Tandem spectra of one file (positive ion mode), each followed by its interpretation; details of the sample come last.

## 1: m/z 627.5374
strong (>30%): 95.0860 [C7H11+] 119.0862 [C9H11+] 341.3068 [C21H41O3+] 627.5377 [C41H71O4+ precursor]
medium (5-30%): 91.0547 [C7H7+] 93.0704 [C7H9+] 97.1016 [C7H13+] 105.0704 [C8H9+] 107.0861 [C8H11+] 109.1017 [C8H13+] 111.1175 [C8H15+] 117.0705 [C9H9+] 121.1018 [C9H13+] 123.1175 [C9H15+] 131.0863 [C10H11+] 133.1019 [C10H13+] 137.1332 [C10H17+] 145.1020 [C11H13+] 147.1177 [C11H15+] 203.1805 [C15H23+] 267.2696 [C18H35O+] 395.3176 [C24H43O4+]
Tentative composition C41H71O4+. Elutes at 17.1 min.

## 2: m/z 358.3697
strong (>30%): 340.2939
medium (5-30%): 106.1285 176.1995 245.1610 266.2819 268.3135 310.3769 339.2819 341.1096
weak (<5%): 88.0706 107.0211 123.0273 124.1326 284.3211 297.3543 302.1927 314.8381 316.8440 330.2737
The ion is C22H48NO2+. Elutes at 17.4 min.

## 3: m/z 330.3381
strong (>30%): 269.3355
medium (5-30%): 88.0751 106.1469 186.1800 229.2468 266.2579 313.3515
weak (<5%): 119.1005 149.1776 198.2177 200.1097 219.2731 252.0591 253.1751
Tentative composition C20H44NO2+. Some main peaks are unassigned, so the spectrum may be mixed. Elutes at 17.5 min.

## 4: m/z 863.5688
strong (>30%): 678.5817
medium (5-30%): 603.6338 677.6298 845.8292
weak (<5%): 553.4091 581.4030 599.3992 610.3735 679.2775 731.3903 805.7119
Tentative composition C50H80NaO10+. Elutes at 17.2 min.

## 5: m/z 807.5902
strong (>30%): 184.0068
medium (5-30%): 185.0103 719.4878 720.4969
Tentative composition C42H84N2O10P+. A better scan would help confirm this. Elutes at 17.2 min.

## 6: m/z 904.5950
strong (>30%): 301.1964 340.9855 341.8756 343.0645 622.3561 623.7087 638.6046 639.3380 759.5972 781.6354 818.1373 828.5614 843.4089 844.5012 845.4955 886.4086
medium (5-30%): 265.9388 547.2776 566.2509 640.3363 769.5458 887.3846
Tentative composition C47H87NO13P+. Elutes at 17.2 min.

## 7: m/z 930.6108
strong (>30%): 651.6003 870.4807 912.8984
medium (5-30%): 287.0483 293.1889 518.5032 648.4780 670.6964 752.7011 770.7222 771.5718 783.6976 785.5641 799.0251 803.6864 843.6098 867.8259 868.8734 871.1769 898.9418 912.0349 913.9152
Tentative composition C49H89NO13P+. Some main peaks are unassigned, so the spectrum may be mixed. Elutes at 17.5 min.

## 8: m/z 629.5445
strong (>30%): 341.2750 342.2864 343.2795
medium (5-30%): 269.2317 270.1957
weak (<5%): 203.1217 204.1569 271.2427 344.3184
Tentative composition C41H71O4+. What was isolated is the M+2 isotope of that ion. Elutes at 17.3 min.

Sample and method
Source: Homo sapiens
Mass spectrometer: LTQ Orbitrap Velos
Study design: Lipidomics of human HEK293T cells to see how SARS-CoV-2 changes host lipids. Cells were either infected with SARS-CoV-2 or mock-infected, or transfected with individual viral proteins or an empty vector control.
Strain: HEK293T
Material: cells
Treatment: viral protein S plasmid
Time: 48 h
Title: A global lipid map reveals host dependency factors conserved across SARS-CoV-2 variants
Tags: SARS-CoV-2, coronavirus, COVID-19, lipidomics, triacylglycerol, lipid droplets
